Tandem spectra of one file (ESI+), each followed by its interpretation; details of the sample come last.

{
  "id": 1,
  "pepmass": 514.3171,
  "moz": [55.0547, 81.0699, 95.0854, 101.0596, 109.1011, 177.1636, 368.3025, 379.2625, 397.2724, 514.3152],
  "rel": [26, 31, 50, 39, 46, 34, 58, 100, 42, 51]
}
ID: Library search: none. No formula scored well. Low-mass fragments fit 109.1011 C8H13+, 101.0596 C5H9O2+, 95.0854 C7H11+, 81.0699 C6H9+, 55.0547 C4H7+. It comes off at 7.2 min.

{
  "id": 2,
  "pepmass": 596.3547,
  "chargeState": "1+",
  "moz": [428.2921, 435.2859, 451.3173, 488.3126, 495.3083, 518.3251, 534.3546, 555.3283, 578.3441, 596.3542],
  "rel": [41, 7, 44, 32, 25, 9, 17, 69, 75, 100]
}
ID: Best ion formula, uncertain: C33H51NNaO7+. It comes off at 7.4 min.
Annotated peaks: 596.3542 C33H51NNaO7+ precursor; 578.3441 C33H49NNaO6+ loss of H2O; 555.3283 C31H48NaO7+ loss of C2H3N; 534.3546 C32H49NNaO4+ loss of CH2O3; 488.3126 C30H43NNaO3+; 451.3173 C28H44NaO3+; 435.2859 C27H40NaO3+; 428.2921 C28H39NNaO+

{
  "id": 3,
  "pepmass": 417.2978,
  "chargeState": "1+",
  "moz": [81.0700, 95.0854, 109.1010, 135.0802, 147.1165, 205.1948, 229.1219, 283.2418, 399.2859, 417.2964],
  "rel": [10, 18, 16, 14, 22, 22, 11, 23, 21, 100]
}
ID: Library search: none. Candidate ion formulas, none certain: C26H41O4+ 0.84; C24H42NaO4+ 0.12. If C26H41O4+: peaks explained: 283.2418 C21H31+, 229.1219 C15H17O2+, 205.1948 C15H25+, 147.1165 C11H15+, 135.0802 C9H11O+, 109.1010 C8H13+, 95.0854 C7H11+, 81.0700 C6H9+. It comes off at 7.2 min.

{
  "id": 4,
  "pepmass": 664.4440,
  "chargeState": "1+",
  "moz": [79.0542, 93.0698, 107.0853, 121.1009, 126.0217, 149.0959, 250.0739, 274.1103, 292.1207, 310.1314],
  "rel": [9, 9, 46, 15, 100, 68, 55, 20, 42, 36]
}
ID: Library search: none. No formula scored well. Low-mass fragments fit 149.0959 C10H13O+, 107.0853 C8H11+, 93.0698 C7H9+, 79.0542 C6H7+. It comes off at 7.1 min.

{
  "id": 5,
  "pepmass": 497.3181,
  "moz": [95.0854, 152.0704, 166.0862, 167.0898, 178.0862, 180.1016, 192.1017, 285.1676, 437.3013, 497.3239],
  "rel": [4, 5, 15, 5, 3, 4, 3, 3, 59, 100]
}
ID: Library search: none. No formula scored well. Low-mass fragments fit 152.0704 C8H10NO2+, 95.0854 C7H11+. It comes off at 7.7 min.

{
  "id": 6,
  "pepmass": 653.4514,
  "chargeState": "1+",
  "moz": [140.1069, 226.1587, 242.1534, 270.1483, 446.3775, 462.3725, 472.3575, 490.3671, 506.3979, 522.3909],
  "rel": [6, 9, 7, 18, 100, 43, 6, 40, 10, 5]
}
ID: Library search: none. Candidate ion formulas, none certain: C39H61N2O6+ 0.40. Low-mass fragments fit 140.1069 C8H14NO+. It comes off at 6.9 min.

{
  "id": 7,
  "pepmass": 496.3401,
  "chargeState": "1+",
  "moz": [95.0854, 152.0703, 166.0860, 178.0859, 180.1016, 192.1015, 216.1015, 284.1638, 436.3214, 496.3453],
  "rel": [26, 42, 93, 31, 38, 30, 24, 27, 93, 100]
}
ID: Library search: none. Candidate ion formulas, none certain: C31H46NO4+ 0.51. The first would be C31H45NO4 as [M+H]+. If C31H46NO4+: peaks explained: 436.3214 C29H42NO2+, 284.1638 C18H22NO2+, 216.1015 C13H14NO2+, 192.1015 C11H14NO2+, 180.1016 C10H14NO2+, 178.0859 C10H12NO2+, 166.0860 C9H12NO2+, 152.0703 C8H10NO2+, 95.0854 C7H11+. It comes off at 7.0 min.

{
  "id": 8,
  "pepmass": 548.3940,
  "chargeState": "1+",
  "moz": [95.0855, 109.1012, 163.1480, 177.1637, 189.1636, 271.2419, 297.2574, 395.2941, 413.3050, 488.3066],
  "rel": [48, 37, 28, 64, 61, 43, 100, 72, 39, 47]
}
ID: Best ion formula, uncertain: C32H54NO6+. It comes off at 7.5 min.
Annotated peaks: 413.3050 C27H41O3+; 297.2574 C22H33+; 271.2419 C20H31+; 189.1636 C14H21+; 177.1637 C13H21+; 163.1480 C12H19+; 109.1012 C8H13+; 95.0855 C7H11+
Possible structures for C32H50O6 [M+NH4]+ (probability): CC(=O)OC1CCC2(C)C(CCC3(C)C2CCC2C4C(C(C)C(=O)O)CCC4(C(=O)O)CCC23C)C1(C)C, p=15%; Phyllactone A, CCC(O)CC(=O)OC1CC2C3(C)CCCC(C)(CC)C3CCC2(C)C2CC(O)C3=C(C(=O)OC3C)C12C, p=10%; CC(=O)OCC1(C2CCC3(C(=O)O)CCC4(C)C(CCC5C6(C)CCC(O)C(C)(C)C6CCC54C)C23)CO1, p=3%; none of these, p=72%

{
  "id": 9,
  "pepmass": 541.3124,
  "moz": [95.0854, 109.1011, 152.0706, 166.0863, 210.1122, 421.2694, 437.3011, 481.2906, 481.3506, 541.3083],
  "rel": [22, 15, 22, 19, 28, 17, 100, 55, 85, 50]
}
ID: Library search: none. No formula scored well. Precursor loses C2H4O2 to 481.2906. Low-mass fragments fit 166.0863 C9H12NO2+, 152.0706 C8H10NO2+, 109.1011 C8H13+, 95.0854 C7H11+. It comes off at 7.2 min.

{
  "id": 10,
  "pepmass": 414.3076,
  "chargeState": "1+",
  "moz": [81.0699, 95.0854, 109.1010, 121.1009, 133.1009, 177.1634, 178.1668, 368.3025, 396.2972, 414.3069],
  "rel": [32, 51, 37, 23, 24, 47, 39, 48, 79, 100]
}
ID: Best ion formula, uncertain: C27H41O3+. What was isolated is the M+1 isotope of that ion. It comes off at 6.9 min.

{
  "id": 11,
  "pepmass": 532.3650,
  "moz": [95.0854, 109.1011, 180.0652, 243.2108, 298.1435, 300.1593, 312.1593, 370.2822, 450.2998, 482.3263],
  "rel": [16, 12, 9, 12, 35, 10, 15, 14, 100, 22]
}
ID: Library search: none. No formula scored well. Low-mass fragments fit 109.1011 C8H13+, 95.0854 C7H11+. It comes off at 7.6 min.

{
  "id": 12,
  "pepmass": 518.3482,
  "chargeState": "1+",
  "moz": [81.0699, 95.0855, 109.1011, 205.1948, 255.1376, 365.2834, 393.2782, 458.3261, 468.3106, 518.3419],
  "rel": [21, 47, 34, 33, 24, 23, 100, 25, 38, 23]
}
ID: Best ion formula, uncertain: C30H48NO6+. It comes off at 7.4 min.
Annotated peaks: 518.3419 C30H48NO6+ precursor; 468.3106 C29H42NO4+ loss of CH6O2; 458.3261 C28H44NO4+ loss of C2H4O2; 393.2782 C27H37O2+; 365.2834 C26H37O+; 255.1376 C17H19O2+; 205.1948 C15H25+; 109.1011 C8H13+; 95.0855 C7H11+; 81.0699 C6H9+

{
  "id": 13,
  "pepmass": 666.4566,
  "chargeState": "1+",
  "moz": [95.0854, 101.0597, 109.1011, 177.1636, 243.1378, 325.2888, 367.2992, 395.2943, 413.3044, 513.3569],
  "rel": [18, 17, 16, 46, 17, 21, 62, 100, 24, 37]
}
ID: Ion C37H64NO9+, likely [M+NH4]+ of C37H60O9; structure open. It comes off at 7.6 min.
Annotated peaks: 413.3044 C27H41O3+; 367.2992 C26H39O+; 325.2888 C24H37+; 243.1378 C16H19O2+; 177.1636 C13H21+; 109.1011 C8H13+; 101.0597 C5H9O2+; 95.0854 C7H11+

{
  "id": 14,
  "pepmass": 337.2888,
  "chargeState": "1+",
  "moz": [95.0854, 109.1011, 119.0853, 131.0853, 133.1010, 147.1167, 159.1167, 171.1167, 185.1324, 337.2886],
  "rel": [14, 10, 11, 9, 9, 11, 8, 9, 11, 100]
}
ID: Best ion formula, uncertain: C25H37+. It comes off at 7.5 min.
Annotated peaks: 337.2886 C25H37+ precursor; 185.1324 C14H17+; 171.1167 C13H15+; 159.1167 C12H15+; 147.1167 C11H15+; 131.0853 C10H11+; 119.0853 C9H11+; 109.1011 C8H13+; 95.0854 C7H11+

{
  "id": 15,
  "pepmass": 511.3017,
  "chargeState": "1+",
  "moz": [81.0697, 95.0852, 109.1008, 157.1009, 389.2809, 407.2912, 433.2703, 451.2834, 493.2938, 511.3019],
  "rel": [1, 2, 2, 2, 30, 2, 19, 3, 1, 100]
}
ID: Best ion formula, uncertain: C29H44NaO6+. This ion alone may not settle the call. It comes off at 6.9 min.
Annotated peaks: 511.3019 C29H44NaO6+ precursor; 493.2938 C29H42NaO5+ loss of H2O; 451.2834 C29H39O4+ loss of H5NaO2; 433.2703 C27H38NaO3+ loss of C2H6O3; 407.2912 C26H40NaO2+; 389.2809 C26H38NaO+; 157.1009 C12H13+; 109.1008 C8H13+; 95.0852 C7H11+; 81.0697 C6H9+

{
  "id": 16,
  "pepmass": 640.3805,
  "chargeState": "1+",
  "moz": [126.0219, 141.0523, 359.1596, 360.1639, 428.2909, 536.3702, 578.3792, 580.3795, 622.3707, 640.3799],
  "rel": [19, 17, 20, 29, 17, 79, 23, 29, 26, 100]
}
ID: Best ion formula, uncertain: C35H55NNaO8+. It comes off at 7.7 min.
Annotated peaks: 640.3799 C35H55NNaO8+ precursor; 622.3707 C35H53NNaO7+ loss of H2O; 578.3792 C34H53NNaO5+ loss of CH2O3; 536.3702 C32H51NNaO4+; 428.2909 C28H39NNaO+; 360.1639 C16H26NO8+; 141.0523 C5H10NaO3+

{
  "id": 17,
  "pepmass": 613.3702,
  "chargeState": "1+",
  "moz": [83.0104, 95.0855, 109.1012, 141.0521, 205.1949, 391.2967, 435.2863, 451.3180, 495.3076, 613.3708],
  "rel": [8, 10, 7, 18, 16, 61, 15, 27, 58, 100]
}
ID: Tentatively CCC(O)CC(=O)OC1CC2C3(C)CCC4C(C)(CC)CCCC4(C)C3CC(OC(C)=O)C2(C)C(C(=O)O)C1C(C)=O or a related isomer (C34H54O8, [M+Na]+). It comes off at 7.8 min.
Annotated peaks: 613.3708 C34H54NaO8+ precursor; 495.3076 C29H44NaO5+; 451.3180 C28H44NaO3+; 435.2863 C27H40NaO3+; 391.2967 C26H40NaO+; 205.1949 C15H25+; 141.0521 C5H10NaO3+; 109.1012 C8H13+; 95.0855 C7H11+; 83.0104 C2H4NaO2+

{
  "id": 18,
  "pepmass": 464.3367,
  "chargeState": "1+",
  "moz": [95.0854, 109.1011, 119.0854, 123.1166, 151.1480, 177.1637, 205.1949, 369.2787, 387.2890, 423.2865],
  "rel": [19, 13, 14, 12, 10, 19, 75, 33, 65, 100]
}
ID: Ion C27H46NO5+, likely [M+NH4]+ of C27H42O5; structure open. Likely class: Prenol lipids. It comes off at 7.5 min.
Annotated peaks: 387.2890 C25H39O3+ loss of C2H7NO2; 369.2787 C25H37O2+ loss of C2H9NO3; 205.1949 C15H25+; 177.1637 C13H21+; 151.1480 C11H19+; 119.0854 C9H11+; 109.1011 C8H13+; 95.0854 C7H11+

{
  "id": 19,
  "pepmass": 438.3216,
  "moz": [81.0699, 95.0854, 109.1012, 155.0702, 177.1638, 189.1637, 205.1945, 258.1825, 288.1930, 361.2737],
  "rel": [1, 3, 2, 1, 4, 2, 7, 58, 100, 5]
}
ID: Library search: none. Candidate ion formulas, none certain: C25H44NO5+ 0.88. If C25H44NO5+: fragment formulas: 361.2737 C23H37O3+, 205.1945 C15H25+. It comes off at 7.0 min.

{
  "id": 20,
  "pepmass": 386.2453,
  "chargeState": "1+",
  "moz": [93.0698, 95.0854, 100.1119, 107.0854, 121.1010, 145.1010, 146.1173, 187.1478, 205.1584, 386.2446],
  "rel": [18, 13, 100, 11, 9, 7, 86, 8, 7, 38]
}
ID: Best ion formula, uncertain: C25H33NNaO+. This ion alone may not settle the call. It comes off at 7.3 min.
Annotated peaks: 386.2446 C25H33NNaO+ precursor; 205.1584 C14H21O+; 187.1478 C14H19+; 145.1010 C11H13+; 107.0854 C8H11+; 100.1119 C6H14N+; 95.0854 C7H11+; 93.0698 C7H9+

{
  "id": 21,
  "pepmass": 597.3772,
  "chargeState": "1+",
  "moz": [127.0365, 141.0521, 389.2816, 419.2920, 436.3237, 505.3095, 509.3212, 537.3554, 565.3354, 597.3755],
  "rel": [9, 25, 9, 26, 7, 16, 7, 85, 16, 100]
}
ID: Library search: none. No formula scored well. Precursor loses C2H4O2 to 537.3554. It comes off at 7.5 min.

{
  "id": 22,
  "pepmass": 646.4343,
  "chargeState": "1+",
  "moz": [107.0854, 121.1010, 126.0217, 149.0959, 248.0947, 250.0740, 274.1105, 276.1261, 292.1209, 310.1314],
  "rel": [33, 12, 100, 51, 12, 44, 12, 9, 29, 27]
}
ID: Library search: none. No formula scored well. Low-mass fragments fit 149.0959 C10H13O+, 107.0854 C8H11+. It comes off at 7.1 min.

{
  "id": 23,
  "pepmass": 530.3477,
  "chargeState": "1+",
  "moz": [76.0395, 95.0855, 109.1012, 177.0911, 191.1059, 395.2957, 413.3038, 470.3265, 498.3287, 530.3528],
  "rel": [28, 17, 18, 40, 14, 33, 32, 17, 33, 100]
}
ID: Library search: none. No formula scored well. Precursor loses C2H4O2 to 470.3265. Low-mass fragments fit 109.1012 C8H13+, 95.0855 C7H11+, 76.0395 C2H6NO2+. It comes off at 7.7 min.

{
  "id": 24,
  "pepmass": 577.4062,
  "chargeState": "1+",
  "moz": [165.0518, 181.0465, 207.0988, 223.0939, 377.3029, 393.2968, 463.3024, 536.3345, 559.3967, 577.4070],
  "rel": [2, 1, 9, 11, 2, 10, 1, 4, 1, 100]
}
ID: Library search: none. Candidate ion formulas, none certain: C32H58NaO7+ 0.53. The first would be C32H58O7 as [M+Na]+. If C32H58NaO7+: fragment formulas: 559.3967 C32H56NaO6+, 463.3024 C25H44NaO6+, 393.2968 C22H42NaO4+, 377.3029 C22H42NaO3+, 223.0939 C10H16NaO4+, 207.0988 C10H16NaO3+, 181.0465 C7H10NaO4+, 165.0518 C7H10NaO3+. Precursor loses H2O to 559.3967. It comes off at 7.7 min.

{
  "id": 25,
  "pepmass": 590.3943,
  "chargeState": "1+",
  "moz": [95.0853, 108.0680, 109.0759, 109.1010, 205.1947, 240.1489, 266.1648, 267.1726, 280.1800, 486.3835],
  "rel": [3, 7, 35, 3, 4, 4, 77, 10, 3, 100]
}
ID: Best ion formula, uncertain: C36H52N3O4+. It comes off at 7.1 min.
Annotated peaks: 486.3835 C33H48N3+; 267.1726 C17H21N3+•; 266.1648 C17H20N3+; 240.1489 C15H18N3+; 109.0759 C6H9N2+

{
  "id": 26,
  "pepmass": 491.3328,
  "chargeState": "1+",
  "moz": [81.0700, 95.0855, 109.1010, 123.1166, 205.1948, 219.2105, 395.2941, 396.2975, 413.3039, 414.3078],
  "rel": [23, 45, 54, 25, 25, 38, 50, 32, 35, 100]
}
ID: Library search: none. No formula scored well. Low-mass fragments fit 109.1010 C8H13+, 95.0855 C7H11+, 81.0700 C6H9+. It comes off at 7.4 min.

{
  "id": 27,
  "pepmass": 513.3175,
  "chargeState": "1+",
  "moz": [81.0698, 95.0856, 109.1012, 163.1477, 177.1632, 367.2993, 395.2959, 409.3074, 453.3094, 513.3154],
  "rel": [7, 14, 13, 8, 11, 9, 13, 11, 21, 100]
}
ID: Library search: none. No formula scored well. Low-mass fragments fit 163.1477 C12H19+, 109.1012 C8H13+, 95.0856 C7H11+, 81.0698 C6H9+. It comes off at 7.6 min.

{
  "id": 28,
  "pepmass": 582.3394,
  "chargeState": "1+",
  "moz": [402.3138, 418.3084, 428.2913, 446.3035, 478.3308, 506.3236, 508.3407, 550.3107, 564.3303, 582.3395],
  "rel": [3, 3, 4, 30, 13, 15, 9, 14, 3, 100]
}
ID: Best ion formula, uncertain: C32H49NNaO7+. It comes off at 7.6 min.
Annotated peaks: 582.3395 C32H49NNaO7+ precursor; 564.3303 C32H47NNaO6+ loss of H2O; 506.3236 C30H45NNaO4+ loss of C2H4O3; 478.3308 C31H44NO3+; 428.2913 C28H39NNaO+

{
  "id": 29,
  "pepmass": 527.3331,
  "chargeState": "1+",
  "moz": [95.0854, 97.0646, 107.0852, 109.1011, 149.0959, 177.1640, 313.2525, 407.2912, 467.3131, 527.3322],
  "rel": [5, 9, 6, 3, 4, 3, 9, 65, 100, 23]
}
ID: Tentatively CCOC(=O)CCC(C)C1CCC2C3CC(OC(C)=O)C4CC(OC(C)=O)CCC4(C)C3CCC12C or a related isomer (C30H48O6, [M+Na]+). It comes off at 7.1 min.
Annotated peaks: 527.3322 C30H48NaO6+ precursor; 467.3131 C28H44NaO4+ loss of C2H4O2; 407.2912 C26H40NaO2+; 313.2525 C22H33O+; 107.0852 C8H11+; 97.0646 C6H9O+; 95.0854 C7H11+
Possible structures for C30H48O6 [M+Na]+ (probability): CC(=O)OCCCC(C)C1CCC2C3CC(OC(C)=O)C4CC(OC(C)=O)CCC4(C)C3CCC12C, p=15%; CCOC(=O)CCC(C)C1CCC2C3CC(OC(C)=O)C4CC(OC(C)=O)CCC4(C)C3CCC12C, p=12%; CCOC(=O)CCC(C)C1CCC2C3C(OC(C)=O)CC4CC(OC(C)=O)CCC4(C)C3CCC12C, p=4%; none of these, p=69%

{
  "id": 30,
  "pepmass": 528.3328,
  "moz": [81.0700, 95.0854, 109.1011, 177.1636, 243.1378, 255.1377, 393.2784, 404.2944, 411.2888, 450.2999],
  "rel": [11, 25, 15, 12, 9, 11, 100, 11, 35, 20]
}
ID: Ion C31H46NO6+, likely [M+H]+ of C31H45NO6; structure open. It comes off at 7.5 min.
Annotated peaks: 450.2999 C29H40NO3+ loss of C2H6O3; 411.2888 C27H39O3+; 404.2944 C28H38NO+; 393.2784 C27H37O2+; 255.1377 C17H19O2+; 243.1378 C16H19O2+; 177.1636 C13H21+; 109.1011 C8H13+; 95.0854 C7H11+; 81.0700 C6H9+

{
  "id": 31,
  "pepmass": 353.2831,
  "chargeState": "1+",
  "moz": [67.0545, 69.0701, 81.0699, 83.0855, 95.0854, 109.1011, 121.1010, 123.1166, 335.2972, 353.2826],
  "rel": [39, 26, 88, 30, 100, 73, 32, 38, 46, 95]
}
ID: Best ion formula, uncertain: C25H37O+. It comes off at 7.2 min.
Annotated peaks: 353.2826 C25H37O+ precursor; 109.1011 C8H13+; 95.0854 C7H11+; 83.0855 C6H11+; 81.0699 C6H9+; 69.0701 C5H9+; 67.0545 C5H7+

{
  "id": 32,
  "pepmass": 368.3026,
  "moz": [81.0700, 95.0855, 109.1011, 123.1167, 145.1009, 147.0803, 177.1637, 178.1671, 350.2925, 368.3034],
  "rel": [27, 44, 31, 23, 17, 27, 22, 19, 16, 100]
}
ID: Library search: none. No formula scored well. Precursor loses H2O to 350.2925. Low-mass fragments fit 145.1009 C11H13+, 109.1011 C8H13+, 95.0855 C7H11+, 81.0700 C6H9+. It comes off at 7.8 min.

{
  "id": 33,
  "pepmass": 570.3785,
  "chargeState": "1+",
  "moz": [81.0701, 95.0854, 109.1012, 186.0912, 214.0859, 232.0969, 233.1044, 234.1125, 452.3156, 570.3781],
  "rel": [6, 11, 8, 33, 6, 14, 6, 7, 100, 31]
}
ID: Best ion formula, uncertain: C34H52NO6+. It comes off at 7.6 min.
Annotated peaks: 570.3781 C34H52NO6+ precursor; 452.3156 C29H42NO3+; 234.1125 C13H16NO3+; 232.0969 C13H14NO3+; 214.0859 C13H12NO2+; 186.0912 C12H12NO+; 109.1012 C8H13+; 95.0854 C7H11+; 81.0701 C6H9+

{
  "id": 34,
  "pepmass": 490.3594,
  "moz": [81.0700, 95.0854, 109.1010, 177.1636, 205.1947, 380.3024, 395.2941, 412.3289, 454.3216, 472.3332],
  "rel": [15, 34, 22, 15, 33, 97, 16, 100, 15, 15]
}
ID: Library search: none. No formula scored well. Low-mass fragments fit 109.1010 C8H13+, 95.0854 C7H11+, 81.0700 C6H9+. It comes off at 6.9 min.

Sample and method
Source given for the study: environmental samples
MS platform: Q Exactive
Study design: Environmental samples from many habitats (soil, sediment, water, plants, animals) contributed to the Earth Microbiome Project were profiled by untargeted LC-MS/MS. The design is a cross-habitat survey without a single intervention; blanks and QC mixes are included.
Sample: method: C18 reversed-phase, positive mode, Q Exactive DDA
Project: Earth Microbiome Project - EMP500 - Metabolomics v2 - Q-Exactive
